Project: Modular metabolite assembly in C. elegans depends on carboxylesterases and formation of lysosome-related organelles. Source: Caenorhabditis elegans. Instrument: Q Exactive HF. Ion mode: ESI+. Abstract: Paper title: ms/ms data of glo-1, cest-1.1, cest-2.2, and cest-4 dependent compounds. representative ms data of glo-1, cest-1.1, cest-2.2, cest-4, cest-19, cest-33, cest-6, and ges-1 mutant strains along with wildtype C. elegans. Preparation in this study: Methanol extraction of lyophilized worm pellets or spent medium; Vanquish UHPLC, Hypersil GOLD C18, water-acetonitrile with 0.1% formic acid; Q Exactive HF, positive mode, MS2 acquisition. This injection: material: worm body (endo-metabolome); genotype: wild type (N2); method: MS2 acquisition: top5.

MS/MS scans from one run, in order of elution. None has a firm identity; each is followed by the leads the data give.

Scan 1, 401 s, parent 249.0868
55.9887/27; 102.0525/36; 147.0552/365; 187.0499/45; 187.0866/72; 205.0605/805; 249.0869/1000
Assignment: C12H13N2O4+; most likely C12H12N2O4 as [M+H]+. No structure assigned.

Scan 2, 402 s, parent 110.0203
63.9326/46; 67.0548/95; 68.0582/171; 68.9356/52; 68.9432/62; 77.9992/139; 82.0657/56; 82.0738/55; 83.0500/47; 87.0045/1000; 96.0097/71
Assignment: Unknown.

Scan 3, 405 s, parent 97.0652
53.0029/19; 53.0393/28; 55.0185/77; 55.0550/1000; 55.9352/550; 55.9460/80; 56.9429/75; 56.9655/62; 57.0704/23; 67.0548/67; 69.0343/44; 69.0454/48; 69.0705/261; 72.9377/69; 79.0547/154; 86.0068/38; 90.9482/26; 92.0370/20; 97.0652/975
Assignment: Precursor loses H2O to 79.0547, CO to 69.0705, C2H2O to 55.0550. Main product ions: 79.0547 C6H7+, 69.0705 C5H9+, 55.0550 C4H7+, 55.0185 C3H3O+. Best ion formula, uncertain: C6H9O+. Confidence 0.81.

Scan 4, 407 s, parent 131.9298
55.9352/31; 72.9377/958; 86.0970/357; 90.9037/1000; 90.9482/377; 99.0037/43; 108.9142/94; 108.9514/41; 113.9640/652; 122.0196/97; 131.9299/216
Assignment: Reads as inorganic or metal-containing ion. Confidence 0.80.

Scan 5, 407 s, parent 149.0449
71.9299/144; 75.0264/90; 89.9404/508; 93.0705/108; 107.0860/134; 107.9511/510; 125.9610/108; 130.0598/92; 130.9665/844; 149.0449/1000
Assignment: No confident match or formula.

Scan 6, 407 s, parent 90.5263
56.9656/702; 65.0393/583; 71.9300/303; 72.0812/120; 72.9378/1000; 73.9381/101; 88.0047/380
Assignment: Not annotated.

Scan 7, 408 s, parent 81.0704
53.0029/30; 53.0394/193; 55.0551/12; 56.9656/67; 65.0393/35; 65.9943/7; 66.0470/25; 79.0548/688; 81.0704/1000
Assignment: Precursor loses C2H4 to 53.0394. Low-mass fragments fit 79.0548 C6H7+, 65.0393 C5H5+.

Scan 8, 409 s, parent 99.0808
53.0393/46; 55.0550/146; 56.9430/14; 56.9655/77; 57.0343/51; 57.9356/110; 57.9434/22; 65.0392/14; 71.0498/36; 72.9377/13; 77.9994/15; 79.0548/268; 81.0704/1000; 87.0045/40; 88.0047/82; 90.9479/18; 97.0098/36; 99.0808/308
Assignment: Precursor loses H2O to 81.0704. Assigned ions: 81.0704 C6H9+, 57.0343 C3H5O+, 55.0550 C4H7+. C6H11O+; most likely C6H10O as [M+H]+. No structure assigned. Confidence 0.79.
Structure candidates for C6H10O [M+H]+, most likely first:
  Cyclohexanone, O=C1CCCCC1: 10%
  other: 90%

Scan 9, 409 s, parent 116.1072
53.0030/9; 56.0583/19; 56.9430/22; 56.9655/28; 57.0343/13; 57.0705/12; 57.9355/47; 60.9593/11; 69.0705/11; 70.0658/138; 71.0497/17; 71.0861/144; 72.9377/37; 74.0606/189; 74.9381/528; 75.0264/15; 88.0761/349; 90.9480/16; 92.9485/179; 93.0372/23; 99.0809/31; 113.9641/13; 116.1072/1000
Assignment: Precursor loses C2H4 to 88.0761, C3H6 to 74.0606, CH3NO to 71.0861, C2H6O to 70.0658. Fragments: 88.0761 C4H10NO+, 74.0606 C3H8NO+. Ion formula C6H14NO+; adduct and structure open. Likely class: Fatty Acyls. Confidence 1.00.

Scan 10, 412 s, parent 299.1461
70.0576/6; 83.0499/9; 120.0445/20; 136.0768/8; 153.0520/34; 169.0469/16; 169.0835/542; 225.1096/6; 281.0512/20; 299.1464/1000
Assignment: Main product ions: 169.0835 C7H14NaO3+, 153.0520 C6H10NaO3+. Best ion formula, uncertain: C13H24NaO6+. Confidence 0.77.
Structure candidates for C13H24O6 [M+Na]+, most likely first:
  ascr#1, CC(CCCCC(=O)O)OC1OC(C)C(O)CC1O: 12%
  other: 88%

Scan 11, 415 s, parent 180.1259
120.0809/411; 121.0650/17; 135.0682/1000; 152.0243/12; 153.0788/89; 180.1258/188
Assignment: Precursor loses C2H7N to 135.0682. [M+H]+ of C6H18N3OP; best candidate, uncertain: Hexamethylphosphoramide, CN(C)P(=O)(N(C)C)N(C)C. The call may need more than this one scan. Confidence 0.66.
Structure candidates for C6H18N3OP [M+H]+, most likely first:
  Hexamethylphosphoramide, CN(C)P(=O)(N(C)C)N(C)C: 66%
  other: 34%

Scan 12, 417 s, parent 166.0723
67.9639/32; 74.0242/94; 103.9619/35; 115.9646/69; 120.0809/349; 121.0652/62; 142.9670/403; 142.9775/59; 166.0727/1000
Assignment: Low-mass fragments fit 121.0652 C8H9O+, 120.0809 C8H10N+, 74.0242 C2H4NO2+. Possible markers: 120.0809 (phenylalanine immonium).

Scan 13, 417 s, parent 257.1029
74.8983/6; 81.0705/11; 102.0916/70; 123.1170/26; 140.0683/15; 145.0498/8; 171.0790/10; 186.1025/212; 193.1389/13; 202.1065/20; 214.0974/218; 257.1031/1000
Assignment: Precursor loses HNCO to 214.0974. Peaks explained: 214.0974 C12H12N3O+, 186.1025 C11H12N3+, 81.0705 C6H9+. Likely Lumiflavin, Cc1cc2nc3c(O)nc(=O)nc-3n(C)c2cc1C (C13H12N4O2, [M+H]+). Likely class: Pteridines and derivatives. Confidence 0.79.
Structure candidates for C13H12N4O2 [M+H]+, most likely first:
  Lumiflavin, Cc1cc2nc3c(O)nc(=O)nc-3n(C)c2cc1C: 79%
  other: 21%

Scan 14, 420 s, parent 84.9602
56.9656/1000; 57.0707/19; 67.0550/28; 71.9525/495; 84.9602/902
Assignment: Reads as inorganic or metal-containing ion. Confidence 0.80.

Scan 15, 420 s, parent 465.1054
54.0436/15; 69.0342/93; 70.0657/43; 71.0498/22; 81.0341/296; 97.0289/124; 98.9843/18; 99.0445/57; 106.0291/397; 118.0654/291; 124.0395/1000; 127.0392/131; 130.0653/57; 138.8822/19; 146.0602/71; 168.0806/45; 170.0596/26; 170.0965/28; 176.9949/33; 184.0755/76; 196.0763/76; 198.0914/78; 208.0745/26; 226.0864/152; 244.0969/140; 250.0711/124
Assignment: Peaks explained: 124.0395 C6H6NO2+, 106.0291 C6H4NO+. [M+H]+ of C20H21N2O9P; a weak lead is O=C(OCC1OC(n2ccc3ccccc32)C(O)C(OP(=O)(O)O)C1O)c1cccnc1 or something close to it. Likely class: Indoles and derivatives. Confidence 0.51.
Structure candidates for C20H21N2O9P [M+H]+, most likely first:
  O=C(OCC1OC(n2ccc3ccccc32)C(O)C(OP(=O)(O)O)C1O)c1cccnc1: 39%
  other: 61%

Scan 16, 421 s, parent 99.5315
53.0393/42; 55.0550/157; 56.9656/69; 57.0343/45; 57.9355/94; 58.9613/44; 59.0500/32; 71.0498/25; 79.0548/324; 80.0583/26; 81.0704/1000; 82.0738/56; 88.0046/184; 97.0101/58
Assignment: Unknown.

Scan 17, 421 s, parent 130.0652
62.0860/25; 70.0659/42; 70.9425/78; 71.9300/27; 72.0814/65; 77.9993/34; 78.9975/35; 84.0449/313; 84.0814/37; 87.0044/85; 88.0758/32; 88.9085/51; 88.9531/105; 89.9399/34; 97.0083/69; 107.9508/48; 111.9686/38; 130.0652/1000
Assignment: Best ion formula, uncertain: C9H8N+. May be an in-source fragment.

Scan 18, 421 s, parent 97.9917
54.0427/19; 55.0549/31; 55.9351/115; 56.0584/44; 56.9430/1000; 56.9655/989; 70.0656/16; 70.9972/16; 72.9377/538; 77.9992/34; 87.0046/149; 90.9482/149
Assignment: Reads as inorganic or metal-containing ion. Confidence 0.80.

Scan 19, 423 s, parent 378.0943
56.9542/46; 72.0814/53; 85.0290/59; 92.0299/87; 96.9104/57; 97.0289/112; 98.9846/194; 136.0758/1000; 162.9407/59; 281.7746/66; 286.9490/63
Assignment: Main product ions: 136.0758 C8H10NO+, 98.9846 H4O4P+. Best ion formula, uncertain: C14H21NO9P+. Confidence 0.61.
